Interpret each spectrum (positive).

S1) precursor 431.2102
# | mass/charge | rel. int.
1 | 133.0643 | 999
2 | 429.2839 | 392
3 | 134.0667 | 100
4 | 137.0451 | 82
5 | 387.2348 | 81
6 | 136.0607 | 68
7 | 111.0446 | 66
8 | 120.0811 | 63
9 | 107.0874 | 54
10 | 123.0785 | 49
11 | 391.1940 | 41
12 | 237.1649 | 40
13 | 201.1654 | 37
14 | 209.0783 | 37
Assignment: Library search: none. No formula scored well. Low-mass fragments fit 120.0811 C8H10N+, 111.0446 C6H7O2+. Retention time: 332 s.

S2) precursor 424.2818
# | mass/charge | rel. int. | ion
1 | 252.2696 | 999 | C17H34N+
2 | 253.2740 | 236 | 
3 | 270.2773 | 172 | 
4 | 424.2821 | 83 | C20H43NO6P+ precursor
5 | 155.0106 | 74 | C3H8O5P+
6 | 271.2865 | 62 | 
7 | 406.2671 | 56 | 
8 | 350.2491 | 48 | 
9 | 254.2790 | 42 | 
10 | 351.1688 | 41 | 
11 | 193.0827 | 37 | 
12 | 84.0805 | 36 | 
13 | 153.0889 | 33 | 
14 | 237.1116 | 33 | 
Assignment: Ion formula probably C20H43NO6P+. A better scan would help confirm this. Retention time: 375 s.

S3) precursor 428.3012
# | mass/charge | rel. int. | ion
1 | 298.2379 | 999 | C17H32NO3+
2 | 411.3220 | 579 | 
3 | 144.1019 | 272 | C7H14NO2+
4 | 299.2422 | 197 | 
5 | 412.3253 | 152 | 
6 | 126.0908 | 121 | C7H12NO+
7 | 118.0862 | 86 | C5H12NO2+
8 | 242.1739 | 81 | C13H24NO3+
9 | 114.0915 | 80 | C6H12NO+
10 | 188.1769 | 75 | 
11 | 280.2282 | 70 | C17H30NO2+
12 | 171.1486 | 67 | 
13 | 143.1177 | 60 | 
14 | 356.2426 | 59 | C19H34NO5+ (loss of C4H8O)
Assignment: Ion formula probably C23H42NO6+. Retention time: 259 s.

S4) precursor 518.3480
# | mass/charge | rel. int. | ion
1 | 518.3471 | 999 | 
2 | 500.3392 | 325 | C30H46NO5+ (loss of H2O)
3 | 501.3417 | 106 | 
4 | 482.3268 | 52 | C30H44NO4+ (loss of 2 H2O)
5 | 386.2698 | 48 | C24H36NO3+
6 | 516.3403 | 36 | 
7 | 137.0571 | 32 | 
8 | 515.3012 | 30 | 
9 | 404.2858 | 28 | 
10 | 123.0801 | 24 | C8H11O+
11 | 207.1380 | 20 | C13H19O2+
12 | 472.3152 | 20 | 
13 | 483.2403 | 20 | 
14 | 454.2627 | 19 | 
Assignment: Ion formula probably C30H48NO6+. A better scan would help confirm this. Retention time: 310 s.

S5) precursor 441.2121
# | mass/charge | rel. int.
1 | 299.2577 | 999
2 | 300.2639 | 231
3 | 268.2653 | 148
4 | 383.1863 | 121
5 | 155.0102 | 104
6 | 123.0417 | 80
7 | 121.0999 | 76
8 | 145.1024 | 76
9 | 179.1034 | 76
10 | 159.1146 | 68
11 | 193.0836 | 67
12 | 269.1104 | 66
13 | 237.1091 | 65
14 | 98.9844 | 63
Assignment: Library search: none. No formula scored well. Retention time: 363 s.

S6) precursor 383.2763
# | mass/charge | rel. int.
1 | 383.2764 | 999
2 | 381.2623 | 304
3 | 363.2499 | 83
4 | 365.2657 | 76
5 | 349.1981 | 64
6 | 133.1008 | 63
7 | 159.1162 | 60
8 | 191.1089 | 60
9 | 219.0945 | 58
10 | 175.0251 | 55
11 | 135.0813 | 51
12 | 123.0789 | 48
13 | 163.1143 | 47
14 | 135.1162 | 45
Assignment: Ion formula probably C20H40NaO5+. A better scan would help confirm this. Retention time: 301 s.

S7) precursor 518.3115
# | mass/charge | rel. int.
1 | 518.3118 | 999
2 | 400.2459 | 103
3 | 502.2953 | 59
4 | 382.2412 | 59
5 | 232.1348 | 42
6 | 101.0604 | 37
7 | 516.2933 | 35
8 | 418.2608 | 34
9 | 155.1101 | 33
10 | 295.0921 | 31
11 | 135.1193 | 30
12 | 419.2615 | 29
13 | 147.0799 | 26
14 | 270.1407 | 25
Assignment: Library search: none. No formula scored well. Low-mass fragments fit 101.0604 C5H9O2+. Retention time: 274 s.

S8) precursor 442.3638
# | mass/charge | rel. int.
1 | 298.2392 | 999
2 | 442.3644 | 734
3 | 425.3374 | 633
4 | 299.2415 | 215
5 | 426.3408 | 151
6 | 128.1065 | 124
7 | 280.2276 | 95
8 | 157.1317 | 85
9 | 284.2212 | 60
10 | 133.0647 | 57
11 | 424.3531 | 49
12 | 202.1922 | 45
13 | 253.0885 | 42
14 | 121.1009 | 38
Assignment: Likely formula C24H47N3O4 ([M+H]+, ion C24H48N3O4+). Retention time: 268 s.

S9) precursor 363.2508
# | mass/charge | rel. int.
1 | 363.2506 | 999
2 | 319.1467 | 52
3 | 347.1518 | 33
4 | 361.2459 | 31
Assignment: Ion formula probably C20H36NaO4+. Retention time: 338 s.

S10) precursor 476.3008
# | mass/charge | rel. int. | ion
1 | 476.3005 | 999 | C27H42NO6+ precursor
2 | 458.2908 | 669 | C27H40NO5+ (loss of H2O)
3 | 459.2955 | 228 | 
4 | 440.2794 | 103 | C27H38NO4+ (loss of 2 H2O)
5 | 441.2852 | 40 | 
6 | 460.2895 | 32 | 
7 | 120.0821 | 21 | 
8 | 430.2984 | 19 | 
9 | 458.2254 | 18 | 
10 | 169.0885 | 17 | 
11 | 412.2882 | 16 | 
12 | 148.0821 | 14 | 
13 | 473.3260 | 14 | 
14 | 431.2898 | 13 | 
Assignment: Likely formula C27H41NO6 ([M+H]+, ion C27H42NO6+). Retention time: 286 s.

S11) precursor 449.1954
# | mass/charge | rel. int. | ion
1 | 133.0648 | 999 | C9H9O+
2 | 145.0636 | 312 | 
3 | 239.1055 | 216 | C16H15O2+
4 | 134.0680 | 173 | 
5 | 171.0805 | 163 | C12H11O+
6 | 319.1333 | 96 | C21H19O3+
7 | 413.1748 | 94 | C27H25O4+ (loss of 2 H2O)
8 | 107.0504 | 91 | 
9 | 105.0700 | 73 | C8H9+
10 | 415.1502 | 72 | 
11 | 110.0729 | 69 | 
12 | 275.1046 | 69 | 
13 | 265.1208 | 67 | C18H17O2+
14 | 301.1213 | 65 | C21H17O2+
Assignment: Likely formula C27H28O6 ([M+H]+, ion C27H29O6+). Retention time: 266 s.

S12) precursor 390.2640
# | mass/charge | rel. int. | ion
1 | 390.2641 | 999 | C23H36NO4+ precursor
2 | 272.2012 | 380 | C18H26NO+
3 | 290.2112 | 199 | C18H28NO2+
4 | 273.2054 | 79 | 
5 | 291.2157 | 64 | 
6 | 101.0590 | 36 | C5H9O2+
7 | 246.1492 | 30 | C15H20NO2+
8 | 274.2143 | 14 | 
9 | 244.2039 | 14 | 
10 | 95.0872 | 13 | 
11 | 160.1125 | 12 | 
12 | 83.0483 | 12 | 
13 | 173.0958 | 11 | 
14 | 67.0556 | 9 | 
Assignment: Likely formula C23H35NO4 ([M+H]+, ion C23H36NO4+). Retention time: 270 s.

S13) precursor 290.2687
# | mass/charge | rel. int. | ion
1 | 242.2479 | 999 | C15H32NO+ (loss of CH4O2)
2 | 290.2693 | 388 | C16H36NO3+ precursor
3 | 88.0749 | 248 | C4H10NO+
4 | 118.0844 | 135 | 
5 | 145.0512 | 123 | 
6 | 243.2522 | 106 | 
7 | 144.0840 | 89 | 
8 | 105.0689 | 87 | C8H9+
9 | 119.0867 | 58 | 
10 | 202.1061 | 52 | 
Assignment: Ion formula probably C16H36NO3+. Retention time: 321 s.
Structure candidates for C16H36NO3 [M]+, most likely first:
- dodecyl-hydroxy-bis(2-hydroxyethyl)azanium, CCCCCCCCCCCC[N+](O)(CCO)CCO: 0.43
- something else: 0.57

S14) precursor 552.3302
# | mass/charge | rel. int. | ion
1 | 552.3320 | 999 | C33H46NO6+ precursor
2 | 534.3190 | 432 | C33H44NO5+ (loss of H2O)
3 | 535.3204 | 188 | 
4 | 549.3362 | 50 | 
5 | 404.2772 | 45 | C24H38NO4+
6 | 516.3110 | 41 | C33H42NO4+ (loss of 2 H2O)
7 | 386.2747 | 29 | 
8 | 536.3195 | 26 | 
9 | 137.0624 | 24 | 
10 | 147.1183 | 24 | 
11 | 131.0489 | 23 | C9H7O+
12 | 517.3025 | 20 | 
13 | 123.0797 | 18 | C8H11O+
14 | 319.1563 | 18 | 
Assignment: Ion formula probably C33H46NO6+. A better scan would help confirm this. Retention time: 311 s.

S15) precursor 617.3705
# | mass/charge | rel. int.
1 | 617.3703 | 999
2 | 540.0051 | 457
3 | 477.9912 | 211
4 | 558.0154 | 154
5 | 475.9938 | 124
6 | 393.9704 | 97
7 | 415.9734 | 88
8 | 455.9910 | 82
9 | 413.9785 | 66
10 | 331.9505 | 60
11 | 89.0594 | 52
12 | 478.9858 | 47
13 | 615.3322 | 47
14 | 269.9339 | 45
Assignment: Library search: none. No formula scored well. Low-mass fragments fit 89.0594 C4H9O2+. Retention time: 417 s.

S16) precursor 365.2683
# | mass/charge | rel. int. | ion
1 | 365.2703 | 999 | C22H37O4+ precursor
2 | 347.2598 | 177 | C22H35O3+ (loss of H2O)
3 | 348.2631 | 41 | 
4 | 194.1317 | 37 | 
5 | 165.0911 | 35 | C10H13O2+
6 | 137.0600 | 28 | C8H9O2+
7 | 263.2005 | 28 | C17H27O2+
8 | 111.0413 | 24 | 
9 | 121.0616 | 21 | 
10 | 152.0854 | 21 | 
11 | 95.0858 | 19 | C7H11+
12 | 363.2531 | 19 | 
13 | 135.1162 | 19 | C10H15+
14 | 349.2722 | 18 | 
Assignment: Likely formula C22H36O4 ([M+H]+, ion C22H37O4+). Retention time: 398 s.

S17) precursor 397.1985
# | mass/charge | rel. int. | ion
1 | 397.2009 | 999 | C22H30NaO5+ precursor
2 | 209.0774 | 46 | C9H14NaO4+
3 | 312.2014 | 36 | 
4 | 177.0886 | 34 | C9H14NaO2+
Assignment: Ion formula probably C22H30NaO5+. Retention time: 380 s.

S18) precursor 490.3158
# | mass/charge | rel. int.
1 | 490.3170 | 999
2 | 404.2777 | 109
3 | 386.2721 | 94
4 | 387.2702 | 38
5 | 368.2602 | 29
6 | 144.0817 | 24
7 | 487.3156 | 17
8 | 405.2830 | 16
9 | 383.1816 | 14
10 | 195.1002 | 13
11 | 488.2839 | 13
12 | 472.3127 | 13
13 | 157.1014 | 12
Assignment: Ion formula probably C28H44NO6+. A better scan would help confirm this. Retention time: 285 s.

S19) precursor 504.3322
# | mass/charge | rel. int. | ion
1 | 504.3329 | 999 | C29H46NO6+ precursor
2 | 386.2705 | 106 | C24H36NO3+
3 | 404.2800 | 71 | C24H38NO4+
4 | 368.2619 | 27 | 
5 | 387.2746 | 17 | 
6 | 405.2834 | 14 | 
7 | 369.2597 | 11 | 
8 | 502.3367 | 7 | 
9 | 101.0601 | 7 | C5H9O2+
10 | 502.3155 | 6 | 
11 | 275.1281 | 6 | C16H19O4+
Assignment: Likely formula C29H45NO6 ([M+H]+, ion C29H46NO6+). Retention time: 290 s.

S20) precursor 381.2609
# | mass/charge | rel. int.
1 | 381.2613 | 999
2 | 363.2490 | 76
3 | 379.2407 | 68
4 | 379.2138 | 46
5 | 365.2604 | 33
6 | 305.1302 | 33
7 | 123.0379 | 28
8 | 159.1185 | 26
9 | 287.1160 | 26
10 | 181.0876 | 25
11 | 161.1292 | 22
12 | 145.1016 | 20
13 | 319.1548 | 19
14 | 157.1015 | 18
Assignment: Ion formula probably C20H38NaO5+. A better scan would help confirm this. Retention time: 287 s.

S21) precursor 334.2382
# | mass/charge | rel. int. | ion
1 | 334.2367 | 999 | C20H32NO3+ precursor
2 | 272.2005 | 166 | C18H26NO+ (loss of C2H6O2)
3 | 190.1219 | 131 | C12H16NO+
4 | 162.0900 | 54 | 
5 | 176.1058 | 54 | 
6 | 273.2068 | 53 | 
7 | 244.2100 | 36 | 
8 | 290.2127 | 36 | C18H28NO2+ (loss of C2H4O)
9 | 191.1290 | 22 | 
10 | 204.1388 | 22 | C13H18NO+
11 | 209.1131 | 20 | 
12 | 91.0538 | 20 | C7H7+
13 | 95.0839 | 19 | 
14 | 159.1125 | 18 | 
Assignment: Likely formula C20H31NO3 ([M+H]+, ion C20H32NO3+). A better scan would help confirm this. Retention time: 259 s.

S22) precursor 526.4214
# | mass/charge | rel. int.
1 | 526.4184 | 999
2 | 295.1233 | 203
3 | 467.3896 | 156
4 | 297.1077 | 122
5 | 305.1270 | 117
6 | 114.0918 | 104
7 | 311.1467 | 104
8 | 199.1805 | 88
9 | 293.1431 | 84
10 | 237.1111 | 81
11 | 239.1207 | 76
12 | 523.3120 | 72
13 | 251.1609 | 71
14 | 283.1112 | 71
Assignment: Ion formula probably C29H56N3O5+. A better scan would help confirm this. Retention time: 288 s.

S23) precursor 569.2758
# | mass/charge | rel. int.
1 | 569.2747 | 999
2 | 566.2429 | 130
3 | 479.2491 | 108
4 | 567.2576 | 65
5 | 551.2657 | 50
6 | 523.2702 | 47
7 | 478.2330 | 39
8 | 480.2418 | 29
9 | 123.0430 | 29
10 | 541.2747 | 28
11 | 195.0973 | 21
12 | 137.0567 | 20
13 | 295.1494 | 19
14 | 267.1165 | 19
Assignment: Ion formula probably C33H37N4O5+. Retention time: 427 s.

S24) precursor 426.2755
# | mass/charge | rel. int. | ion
1 | 301.1913 | 999 | C18H25N2O2+
2 | 426.2757 | 438 | C25H36N3O3+ precursor
3 | 302.1954 | 235 | 
4 | 300.1838 | 162 | C18H24N2O2+•
5 | 272.1519 | 118 | C16H20N2O2+•
6 | 122.0968 | 107 | C8H12N+
7 | 126.0914 | 62 | C7H12NO+
8 | 83.0855 | 40 | 
9 | 312.2151 | 38 | 
10 | 144.1014 | 35 | 
11 | 303.1691 | 32 | 
12 | 180.1008 | 31 | 
13 | 134.0960 | 31 | 
14 | 273.1565 | 29 | 
Assignment: Ion formula probably C25H36N3O3+. Retention time: 267 s.

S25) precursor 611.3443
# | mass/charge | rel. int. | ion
1 | 168.1017 | 999 | C9H14NO2+
2 | 293.1854 | 620 | C16H25N2O3+
3 | 150.0915 | 409 | C9H12NO+
4 | 275.1767 | 367 | C16H23N2O2+
5 | 294.1932 | 131 | C16H26N2O3+•
6 | 233.1651 | 96 | C14H21N2O+
7 | 609.3540 | 83 | 
8 | 383.2097 | 77 | 
9 | 108.0801 | 68 | C7H10N+
10 | 609.3310 | 64 | 
11 | 126.0922 | 56 | C7H12NO+
12 | 169.1028 | 53 | 
13 | 351.2155 | 52 | C20H31O5+
14 | 151.0954 | 48 | 
Assignment: Likely formula C33H46N4O7 ([M+H]+, ion C33H47N4O7+). A better scan would help confirm this. Retention time: 290 s.

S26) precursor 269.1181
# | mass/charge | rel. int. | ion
1 | 175.0749 | 999 | C11H11O2+ (loss of C6H6O)
2 | 133.0647 | 318 | C9H9O+
3 | 107.0482 | 188 | C7H7O+
4 | 162.0665 | 170 | C10H10O2+•
5 | 176.0799 | 128 | 
6 | 105.0689 | 123 | C8H9+
7 | 227.1066 | 103 | C15H15O2+ (loss of C2H2O)
8 | 119.0833 | 84 | 
9 | 103.0524 | 68 | 
10 | 251.1087 | 66 | 
11 | 209.0937 | 64 | 
12 | 91.0546 | 64 | C7H7+
13 | 108.0885 | 60 | 
14 | 115.0551 | 56 | C9H7+
Assignment: Ion formula probably C17H17O3+. A better scan would help confirm this. Retention time: 262 s.
Structure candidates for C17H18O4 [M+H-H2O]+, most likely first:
- Diphenolic acid, CC(CCC(=O)O)(c1ccc(O)cc1)c1ccc(O)cc1: 0.19
- something else: 0.81

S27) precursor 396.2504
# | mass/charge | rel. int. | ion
1 | 224.2370 | 999 | C15H30N+
2 | 242.2476 | 277 | C15H32NO+
3 | 225.2417 | 216 | 
4 | 237.1139 | 77 | 
5 | 223.0907 | 66 | 
6 | 378.2399 | 59 | C18H37NO5P+ (loss of H2O)
7 | 396.2523 | 53 | C18H39NO6P+ precursor
8 | 84.0827 | 51 | 
9 | 95.0871 | 47 | 
10 | 199.1511 | 47 | 
11 | 322.2164 | 47 | 
12 | 123.1165 | 44 | C9H15+
13 | 215.1794 | 44 | C16H23+
14 | 159.1129 | 40 | 
Assignment: Likely formula C18H38NO6P ([M+H]+, ion C18H39NO6P+). Retention time: 342 s.

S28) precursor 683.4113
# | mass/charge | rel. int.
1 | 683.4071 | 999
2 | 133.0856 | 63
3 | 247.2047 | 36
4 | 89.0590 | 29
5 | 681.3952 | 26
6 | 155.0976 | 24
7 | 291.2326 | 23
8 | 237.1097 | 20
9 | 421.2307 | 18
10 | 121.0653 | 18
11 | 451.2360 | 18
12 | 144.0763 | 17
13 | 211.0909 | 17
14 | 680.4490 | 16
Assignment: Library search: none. No formula scored well. Low-mass fragments fit 144.0763 C5H10N3O2+, 121.0653 C8H9O+, 89.0590 C4H9O2+. Often a marker: 89.0590 (polyethylene glycol unit); isomers are possible. Retention time: 415 s.

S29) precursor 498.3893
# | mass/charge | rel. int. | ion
1 | 258.2173 | 999 | C13H28N3O2+
2 | 240.2063 | 731 | C13H26N3O+
3 | 128.1075 | 722 | C7H14NO+
4 | 411.3260 | 350 | C26H41N3O+•
5 | 100.0756 | 294 | C5H10NO+
6 | 171.1480 | 229 | 
7 | 114.0912 | 219 | C6H12NO+
8 | 439.3501 | 191 | 
9 | 259.2193 | 170 | 
10 | 199.1822 | 157 | 
11 | 498.3901 | 129 | C27H52N3O5+ precursor
12 | 412.3266 | 127 | 
13 | 241.2068 | 122 | 
14 | 241.1880 | 120 | 
Assignment: Ion formula probably C27H52N3O5+. Retention time: 310 s.

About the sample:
Organism: Ceratotherium simum simum
Instrument: maXis
Study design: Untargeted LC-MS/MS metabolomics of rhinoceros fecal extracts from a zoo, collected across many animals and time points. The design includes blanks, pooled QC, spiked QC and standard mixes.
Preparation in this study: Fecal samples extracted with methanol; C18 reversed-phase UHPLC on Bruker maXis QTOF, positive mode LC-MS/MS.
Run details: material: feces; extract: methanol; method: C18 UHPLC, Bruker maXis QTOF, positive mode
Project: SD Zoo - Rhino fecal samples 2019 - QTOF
